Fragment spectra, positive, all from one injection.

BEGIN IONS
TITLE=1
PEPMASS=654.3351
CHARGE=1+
337.024 11 C11H15O8P2+
393.086 15 C15H23O8P2+
469.118 6 C21H27O8P2+ (C12H27N lost)
525.181 41 C25H35O8P2+ (C8H19N lost)
581.243 100 C29H43O8P2+ (C4H11N lost)
637.305 20 C33H51O8P2+ (NH3 lost)
END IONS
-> Tentatively CC(C)(C)c1ccc(OP2(=O)OCC3(CO2)COP(=O)(Oc2ccc(C(C)(C)C)cc2C(C)(C)C)OC3)c(C(C)(C)C)c1 (C33H50O8P2, [M+NH4]+). RT = 79.5 min.
Ranked candidates for C33H50O8P2 [M+NH4]+: CC(C)(C)c1ccc(OP2(=O)OCC3(CO2)COP(=O)(Oc2ccc(C(C)(C)C)cc2C(C)(C)C)OC3)c(C(C)(C)C)c1 (66%); something else (34%)

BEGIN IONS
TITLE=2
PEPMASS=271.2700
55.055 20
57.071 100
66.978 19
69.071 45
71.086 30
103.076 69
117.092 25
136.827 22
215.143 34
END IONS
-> Low-mass fragments fit 71.086 C5H11+, 69.071 C5H9+, 57.071 C4H9+. RT = 79.4 min

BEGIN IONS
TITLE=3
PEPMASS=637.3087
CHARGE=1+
57.071 15 C4H9+
83.050 6 C5H7O+
147.117 11 C11H15+
239.047 7 C11H12O4P+
337.024 41 C11H15O8P2+
393.086 42 C15H23O8P2+
469.119 19 C21H27O8P2+ (C12H24 lost)
525.181 79 C25H35O8P2+ (C8H16 lost)
581.243 100 C29H43O8P2+ (C4H8 lost)
637.305 5 C33H51O8P2+ precursor
END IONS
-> Tentatively CC(C)(C)c1ccc(OP2(=O)OCC3(CO2)COP(=O)(Oc2ccc(C(C)(C)C)cc2C(C)(C)C)OC3)c(C(C)(C)C)c1 (C33H50O8P2, [M+H]+). RT = 79.5 min.
Ranked candidates for C33H50O8P2 [M+H]+: CC(C)(C)c1ccc(OP2(=O)OCC3(CO2)COP(=O)(Oc2ccc(C(C)(C)C)cc2C(C)(C)C)OC3)c(C(C)(C)C)c1 (65%); something else (35%)

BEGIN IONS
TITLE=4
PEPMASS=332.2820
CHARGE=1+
81.071 6 C6H9+
121.102 19 C9H13+
139.112 40 C9H15O+ (C9H23NO3 lost)
149.096 7 C10H13O+ (C8H25NO3 lost)
157.122 9 C9H17O2+ (C9H21NO2 lost)
167.107 6 C10H15O2+ (C8H23NO2 lost)
185.117 10
203.128 100 C10H19O4+ (C8H19N lost)
259.191 20 C14H27O4+ (C4H11N lost)
END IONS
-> [M+NH4]+ of C18H34O4, probably Dibutyl sebacate, CCCCOC(=O)CCCCCCCCC(=O)OCCCC. RT = 79.3 min.
Ranked candidates for C18H34O4 [M+NH4]+: Dibutyl sebacate, CCCCOC(=O)CCCCCCCCC(=O)OCCCC (76%); 1-O-butyl 10-O-(2-methylpropyl) decanedioate, CCCCOC(=O)CCCCCCCCC(=O)OCC(C)C (3%); something else (21%)

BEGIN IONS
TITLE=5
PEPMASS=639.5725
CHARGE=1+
70.066 26 C4H8N+
115.087 100 C5H11N2O+
116.071 5 C5H10NO2+
365.314 6
END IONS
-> Ion C38H75N2O5+, likely [M+H]+ of C38H74N2O5; structure open. RT = 79.4 min.
Ranked candidates for C38H74N2O5 [M+H]+: CCCCCCCCCCCCCCCCC(=O)OC(CCCCCCCCCCCCC)CC(=O)NC(CCCN)C(=O)O (in silico) (8%); CCCCCCCCCCCCCCCCC(=O)OC(CCCCCCCC)CCCCCCC(=O)NC(CCCN)C(=O)O (3%); CC(C)CCCCCCCCCCCCCC(=O)OC(CCCCCCCCCCC(C)C)CC(=O)NC(CCCN)C(=O)O (in silico) (3%); something else (86%)

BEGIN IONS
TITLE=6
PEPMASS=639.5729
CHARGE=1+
70.066 28 C4H8N+
99.901 5
115.087 100 C5H11N2O+
133.098 6 C5H13N2O2+
209.082 5 C11H13O4+
230.973 6
366.302 8 C22H40NO3+
388.692 6
394.095 6
526.186 8
527.183 6
534.439 6
583.244 10
END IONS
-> Ion C38H75N2O5+, likely [M+H]+ of C38H74N2O5; structure open. RT = 79.4 min.
Ranked candidates for C38H74N2O5 [M+H]+: CCCCCCCCCCCCCCCC(=O)OC(CCCCCCCCCCCCCC)CC(=O)NC(CCCN)C(=O)O (14%); CCCCCCCCCCCCCC(=O)OC(CCCCCCCCCC)CCCCCCCC(=O)NC(CCCN)C(=O)O (6%); CCCCCCCCCCCCCCC(=O)OC(CCCCCCCCC)CCCCCCCC(=O)NC(CCCN)C(=O)O (5%); 5-amino-2-(9-tridecanoyloxyicosanoylamino)pentanoic acid, CCCCCCCCCCCCC(=O)OC(CCCCCCCCCCC)CCCCCCCC(=O)NC(CCCN)C(=O)O (4%); something else (71%)

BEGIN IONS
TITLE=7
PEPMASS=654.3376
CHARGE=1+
57.071 4 C4H9+
337.024 10 C11H15O8P2+
393.086 16 C15H23O8P2+
469.119 6 C21H27O8P2+ (C12H27N lost)
525.181 43 C25H35O8P2+ (C8H19N lost)
581.243 100 C29H43O8P2+ (C4H11N lost)
637.306 18 C33H51O8P2+ (NH3 lost)
END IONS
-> Tentatively CC(C)(C)c1ccc(OP2(=O)OCC3(CO2)COP(=O)(Oc2ccc(C(C)(C)C)cc2C(C)(C)C)OC3)c(C(C)(C)C)c1 (C33H50O8P2, [M+NH4]+). Likely class: Organic phosphoric acids and derivatives. RT = 79.4 min.
Ranked candidates for C33H50O8P2 [M+NH4]+: CC(C)(C)c1ccc(OP2(=O)OCC3(CO2)COP(=O)(Oc2ccc(C(C)(C)C)cc2C(C)(C)C)OC3)c(C(C)(C)C)c1 (66%); something else (34%)

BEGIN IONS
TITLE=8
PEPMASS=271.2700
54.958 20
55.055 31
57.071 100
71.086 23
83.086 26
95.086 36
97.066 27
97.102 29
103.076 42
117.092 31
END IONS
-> Low-mass fragments fit 71.086 C5H11+. RT = 79.4 min

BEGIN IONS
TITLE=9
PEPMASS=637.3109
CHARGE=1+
57.071 14 C4H9+
83.050 4 C5H7O+
101.060 5 C5H9O2+
147.117 11 C11H15+
239.047 10 C11H12O4P+
337.024 37 C11H15O8P2+
393.087 38 C15H23O8P2+
469.120 19 C21H27O8P2+ (C12H24 lost)
525.181 74 C25H35O8P2+ (C8H16 lost)
581.243 100 C29H43O8P2+ (C4H8 lost)
END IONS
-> Tentatively CC(C)(C)c1ccc(OP2(=O)OCC3(CO2)COP(=O)(Oc2ccc(C(C)(C)C)cc2C(C)(C)C)OC3)c(C(C)(C)C)c1 (C33H50O8P2, [M+H]+). Likely class: Organic phosphoric acids and derivatives. RT = 79.4 min.
Ranked candidates for C33H50O8P2 [M+H]+: CC(C)(C)c1ccc(OP2(=O)OCC3(CO2)COP(=O)(Oc2ccc(C(C)(C)C)cc2C(C)(C)C)OC3)c(C(C)(C)C)c1 (65%); something else (35%)

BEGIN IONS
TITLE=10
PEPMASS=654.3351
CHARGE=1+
57.071 5 C4H9+
337.024 11 C11H15O8P2+
393.086 16 C15H23O8P2+
469.119 7 C21H27O8P2+ (C12H27N lost)
525.181 44 C25H35O8P2+ (C8H19N lost)
581.243 100 C29H43O8P2+ (C4H11N lost)
637.305 19 C33H51O8P2+ (NH3 lost)
END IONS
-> Tentatively CC(C)(C)c1ccc(OP2(=O)OCC3(CO2)COP(=O)(Oc2ccc(C(C)(C)C)cc2C(C)(C)C)OC3)c(C(C)(C)C)c1 (C33H50O8P2, [M+NH4]+). RT = 79.5 min.
Ranked candidates for C33H50O8P2 [M+NH4]+: CC(C)(C)c1ccc(OP2(=O)OCC3(CO2)COP(=O)(Oc2ccc(C(C)(C)C)cc2C(C)(C)C)OC3)c(C(C)(C)C)c1 (66%); something else (34%)

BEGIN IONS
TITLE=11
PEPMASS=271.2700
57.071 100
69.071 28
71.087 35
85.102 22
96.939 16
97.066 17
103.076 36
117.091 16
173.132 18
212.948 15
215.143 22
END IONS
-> Low-mass fragments fit 71.087 C5H11+, 69.071 C5H9+, 57.071 C4H9+. RT = 79.4 min

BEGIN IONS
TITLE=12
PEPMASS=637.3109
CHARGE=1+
57.071 14 C4H9+
83.050 4 C5H7O+
147.117 9 C11H15+
239.047 7 C11H12O4P+
337.024 40 C11H15O8P2+
393.086 42 C15H23O8P2+
469.119 17 C21H27O8P2+ (C12H24 lost)
525.181 75 C25H35O8P2+ (C8H16 lost)
581.243 100 C29H43O8P2+ (C4H8 lost)
637.306 4 C33H51O8P2+ precursor
END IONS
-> Tentatively CC(C)(C)c1ccc(OP2(=O)OCC3(CO2)COP(=O)(Oc2ccc(C(C)(C)C)cc2C(C)(C)C)OC3)c(C(C)(C)C)c1 (C33H50O8P2, [M+H]+). RT = 79.4 min.
Ranked candidates for C33H50O8P2 [M+H]+: CC(C)(C)c1ccc(OP2(=O)OCC3(CO2)COP(=O)(Oc2ccc(C(C)(C)C)cc2C(C)(C)C)OC3)c(C(C)(C)C)c1 (65%); something else (35%)

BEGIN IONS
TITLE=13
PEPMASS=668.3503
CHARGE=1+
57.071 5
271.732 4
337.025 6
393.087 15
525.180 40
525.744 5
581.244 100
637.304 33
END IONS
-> Tentative formulas, best first: C34H54NO10S+ 0.41. Neutral losses: CH5N to 637.304. RT = 79.5 min

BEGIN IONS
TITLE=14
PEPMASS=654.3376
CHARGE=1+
57.071 5 C4H9+
337.024 11 C11H15O8P2+
393.087 17 C15H23O8P2+
469.118 7 C21H27O8P2+ (C12H27N lost)
525.181 40 C25H35O8P2+ (C8H19N lost)
581.243 100 C29H43O8P2+ (C4H11N lost)
637.305 19 C33H51O8P2+ (NH3 lost)
END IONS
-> Tentatively CC(C)(C)c1ccc(OP2(=O)OCC3(CO2)COP(=O)(Oc2ccc(C(C)(C)C)cc2C(C)(C)C)OC3)c(C(C)(C)C)c1 (C33H50O8P2, [M+NH4]+). Likely class: Organic phosphoric acids and derivatives. RT = 79.4 min.
Ranked candidates for C33H50O8P2 [M+NH4]+: CC(C)(C)c1ccc(OP2(=O)OCC3(CO2)COP(=O)(Oc2ccc(C(C)(C)C)cc2C(C)(C)C)OC3)c(C(C)(C)C)c1 (66%); something else (34%)

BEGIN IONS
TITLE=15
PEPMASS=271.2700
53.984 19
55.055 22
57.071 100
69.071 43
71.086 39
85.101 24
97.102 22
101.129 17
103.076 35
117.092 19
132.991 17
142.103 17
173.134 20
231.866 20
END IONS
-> Low-mass fragments fit 71.086 C5H11+, 69.071 C5H9+, 57.071 C4H9+, 55.055 C4H7+. RT = 79.4 min

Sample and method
Source: Streptomyces coelicolor
Acquired on: Diones UltiMate 3000
Preparation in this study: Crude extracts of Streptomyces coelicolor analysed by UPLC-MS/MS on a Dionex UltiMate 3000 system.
Study: Streptomyces data August 2019
Keywords: Streptomyces
